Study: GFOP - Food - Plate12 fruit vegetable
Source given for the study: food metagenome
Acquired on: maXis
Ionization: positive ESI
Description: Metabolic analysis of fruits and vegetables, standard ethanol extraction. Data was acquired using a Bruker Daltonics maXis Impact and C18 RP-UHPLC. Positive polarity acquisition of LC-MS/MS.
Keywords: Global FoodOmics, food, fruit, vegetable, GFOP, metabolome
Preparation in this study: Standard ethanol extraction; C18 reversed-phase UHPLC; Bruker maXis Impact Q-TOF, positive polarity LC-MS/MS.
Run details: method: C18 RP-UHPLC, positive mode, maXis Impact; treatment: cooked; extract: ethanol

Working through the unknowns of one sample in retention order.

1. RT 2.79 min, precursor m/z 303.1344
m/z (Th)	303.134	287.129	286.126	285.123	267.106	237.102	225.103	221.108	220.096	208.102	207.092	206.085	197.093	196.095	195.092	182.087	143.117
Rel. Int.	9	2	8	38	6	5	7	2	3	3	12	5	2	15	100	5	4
assignment	C16H19N2O4+ precursor	-	-	C16H17N2O3+	-	C15H13N2O+	C14H13N2O+	-	-	-	C14H11N2+	-	-	-	C13H11N2+	-	-
ID: [M+H]+ of C16H18N2O4; best candidate, uncertain: Aspergillspin B, OCC(O)C(O)CC(O)c1nccc2c1[nH]c1ccccc12. Likely class: Harmala alkaloids.
Possible structures for C16H18N2O4 [M+H]+ (probability): Aspergillspin B, OCC(O)C(O)CC(O)c1nccc2c1[nH]c1ccccc12 (63%); none of these (37%)

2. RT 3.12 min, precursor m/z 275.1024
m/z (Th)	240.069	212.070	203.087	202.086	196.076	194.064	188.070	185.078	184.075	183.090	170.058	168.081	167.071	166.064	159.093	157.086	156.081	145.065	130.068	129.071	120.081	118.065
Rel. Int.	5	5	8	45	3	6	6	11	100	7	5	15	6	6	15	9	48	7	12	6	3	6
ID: Ranked ion formulas (unconfirmed): C14H15N2O4+ 0.69. Top candidate: [M+H]+ of C14H14N2O4. Under C14H15N2O4+: assigned ions: 212.070 C13H10NO2+, 202.086 C12H12NO2+, 188.070 C11H10NO2+, 184.075 C12H10NO+, 168.081 C12H10N+, 167.071 C9H11O3+, 166.064 C12H8N+, 159.093 C10H11N2+, 156.081 C11H10N+, 145.065 C10H9O+, 129.071 C10H9+, 118.065 C8H8N+. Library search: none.

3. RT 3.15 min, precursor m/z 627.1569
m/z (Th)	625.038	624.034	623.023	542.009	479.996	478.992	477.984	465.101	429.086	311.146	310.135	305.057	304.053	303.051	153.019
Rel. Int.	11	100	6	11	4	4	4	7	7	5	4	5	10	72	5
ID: Ion formula C27H31O17+; adduct and structure open. Much of the strong signal is not assigned to this ion.

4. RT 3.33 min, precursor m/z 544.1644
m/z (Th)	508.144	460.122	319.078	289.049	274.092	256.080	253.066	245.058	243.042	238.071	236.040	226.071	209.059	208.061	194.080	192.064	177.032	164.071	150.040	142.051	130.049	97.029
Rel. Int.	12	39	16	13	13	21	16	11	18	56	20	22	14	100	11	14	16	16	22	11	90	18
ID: Neutral losses: 2 H2O to 508.144. Small ions: 142.051 C6H8NO3+, 130.049 C5H8NO3+, 97.029 C5H5O2+. Ranked ion formulas (unconfirmed): C21H31NNaO14+ 0.36. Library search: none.

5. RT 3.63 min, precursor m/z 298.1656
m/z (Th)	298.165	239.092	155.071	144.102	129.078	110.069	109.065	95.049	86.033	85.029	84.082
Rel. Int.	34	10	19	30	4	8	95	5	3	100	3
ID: Neutral losses: C3H9N to 239.092. Ranked ion formulas (unconfirmed): C15H24NO5+ 0.77. Top candidate: [M+H]+ of C15H23NO5. Under C15H24NO5+: peaks explained: 239.092 C12H15O5+, 155.071 C8H11O3+, 144.102 C7H14NO2+, 109.065 C7H9O+, 95.049 C6H7O+, 85.029 C4H5O2+. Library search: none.

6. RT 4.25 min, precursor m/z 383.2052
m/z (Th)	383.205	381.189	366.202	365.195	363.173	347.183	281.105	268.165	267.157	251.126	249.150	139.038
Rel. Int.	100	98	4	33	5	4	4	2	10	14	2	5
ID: Neutral losses: H2O to 365.195. Ranked ion formulas (unconfirmed): C14H32N4O6P+ 0.11. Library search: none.

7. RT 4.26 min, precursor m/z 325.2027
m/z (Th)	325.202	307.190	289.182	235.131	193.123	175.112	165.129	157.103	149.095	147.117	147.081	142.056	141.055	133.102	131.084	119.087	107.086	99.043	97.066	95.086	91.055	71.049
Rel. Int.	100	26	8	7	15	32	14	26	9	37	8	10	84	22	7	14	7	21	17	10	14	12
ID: Neutral losses: H2O to 307.190. Ranked ion formulas (unconfirmed): C18H29O5+ 0.76. Under C18H29O5+: fragment formulas: 307.190 C18H27O4+, 193.123 C12H17O2+, 175.112 C12H15O+, 149.095 C10H13O+, 147.117 C11H15+, 147.081 C10H11O+, 141.055 C7H9O3+, 133.102 C10H13+, 119.087 C9H11+, 107.086 C8H11+, 99.043 C5H7O2+, 97.066 C6H9O+, 95.086 C7H11+, 91.055 C7H7+, 71.049 C4H7O+. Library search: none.

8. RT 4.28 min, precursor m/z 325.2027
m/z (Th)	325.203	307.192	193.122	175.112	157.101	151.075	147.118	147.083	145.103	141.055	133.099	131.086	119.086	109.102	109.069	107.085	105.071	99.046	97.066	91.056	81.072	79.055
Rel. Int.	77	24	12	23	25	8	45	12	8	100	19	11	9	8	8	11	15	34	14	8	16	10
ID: Neutral losses: H2O to 307.192. Small ions: 141.055 C7H9O3+, 131.086 C10H11+, 119.086 C9H11+, 109.102 C8H13+, 107.085 C8H11+, 105.071 C8H9+, 79.055 C6H7+. No confident formula. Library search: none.

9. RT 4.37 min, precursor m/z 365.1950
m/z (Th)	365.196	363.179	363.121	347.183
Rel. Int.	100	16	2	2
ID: Ion formula probably C20H29O6+. This scan alone may not settle the call.

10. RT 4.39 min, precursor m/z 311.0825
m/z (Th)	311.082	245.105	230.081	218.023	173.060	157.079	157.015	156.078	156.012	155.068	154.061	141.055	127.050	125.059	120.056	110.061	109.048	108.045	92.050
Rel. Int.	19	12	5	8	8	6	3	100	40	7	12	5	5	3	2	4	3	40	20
assignment	C12H15N4O4S+ precursor	-	-	C6H8N3O4S+	-	-	-	C6H10N3O2+	C6H6NO2S+	-	C6H8N3O2+	C7H9O3+	C5H7N2O2+	-	-	-	-	C6H6NO+	C6H6N+
ID: [M+H]+ of C12H14N4O4S, probably Sulfadimethoxine, COc1cc(NS(=O)(=O)c2ccc(N)cc2)nc(OC)n1. Likely class: Benzene and substituted derivatives.
Possible structures for C12H14N4O4S [M+H]+ (probability): Sulfadimethoxine, COc1cc(NS(=O)(=O)c2ccc(N)cc2)nc(OC)n1 (79%); sulphamoprine, COc1cc(OC)nc(NS(=O)(=O)c2ccc(N)cc2)n1 (9%); Sulfadoxine, COc1ncnc(NS(=O)(=O)c2ccc(N)cc2)c1OC (5%); none of these (7%)

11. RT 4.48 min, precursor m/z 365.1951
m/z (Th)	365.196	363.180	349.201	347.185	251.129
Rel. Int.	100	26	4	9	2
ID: Ion formula probably C20H29O6+. This scan alone may not settle the call.

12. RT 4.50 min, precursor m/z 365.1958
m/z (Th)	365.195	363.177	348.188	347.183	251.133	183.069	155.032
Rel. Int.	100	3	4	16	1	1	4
assignment	C20H29O6+ precursor	-	-	C20H27O5+	-	-	-
ID: Ion formula probably C20H29O6+. This scan alone may not settle the call.
Possible structures for C20H28O6 [M+H]+ (probability): CC(C)C(=O)c1c(O)c2c(c3c1OC(C(C)(C)O)C3)OC(C(C)(C)O)C2 (7%); CC(C)C(=O)c1c(O)c2c(c3c1OC(C)(C)C(O)C3)OC(C(C)(C)O)C2 (5%); none of these (88%)

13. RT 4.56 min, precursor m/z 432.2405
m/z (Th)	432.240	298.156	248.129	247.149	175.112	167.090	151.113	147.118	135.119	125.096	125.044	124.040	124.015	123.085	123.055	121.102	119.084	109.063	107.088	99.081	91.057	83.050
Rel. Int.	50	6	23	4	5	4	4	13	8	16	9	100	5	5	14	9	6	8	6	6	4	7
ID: Small ions: 121.102 C9H13+, 99.081 C6H11O+, 83.050 C5H7O+. No confident formula. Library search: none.

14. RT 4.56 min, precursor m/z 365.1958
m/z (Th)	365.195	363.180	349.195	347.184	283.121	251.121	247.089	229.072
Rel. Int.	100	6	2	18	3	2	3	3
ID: Ion formula probably C20H29O6+.

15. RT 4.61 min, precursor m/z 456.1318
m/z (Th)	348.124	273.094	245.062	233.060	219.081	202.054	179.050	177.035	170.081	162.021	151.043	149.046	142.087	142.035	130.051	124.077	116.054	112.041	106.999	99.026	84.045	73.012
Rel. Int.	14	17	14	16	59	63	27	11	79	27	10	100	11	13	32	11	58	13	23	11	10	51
assignment	-	C8H21N2O4S2+	-	-	-	C8H12NO3S+	C13H7O+	-	C8H12NO3+	-	C5H11O3S+	C6H13S2+	C7H12NO2+	C2H8NO6+	C5H8NO3+	C7H10NO+	C5H10NS+	-	C3H7S2+	C5H7S+	C4H6NO+	-
ID: Ion formula probably C16H30N3O6S3+. Likely class: Carboxylic acids and derivatives.
